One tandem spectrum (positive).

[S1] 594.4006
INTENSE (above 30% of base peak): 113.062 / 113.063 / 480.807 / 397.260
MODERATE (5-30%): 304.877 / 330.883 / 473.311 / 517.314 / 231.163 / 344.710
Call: Best ion formula, uncertain: C33H56NO8+. Some main peaks are unassigned, so the spectrum may be mixed.

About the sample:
Organisms in the study include: Penicillium atramentosum, Vibrio cholerae O1 biovar El Tor
Acquired on: timsTOF fleX
Preparation in this study: LC-TIMS-MS/MS and MALDI-TIMS-qTOF imaging on a timsTOF fleX; samples at 1 mg/mL in methanol.
Method: timsTOF fleX
Dataset: TIMSCONVERT Raw Data LC-TIMS-MS/MS MALDI-TIMS-qTOF-DD MAALDI-TIMS-qTOF-IMS
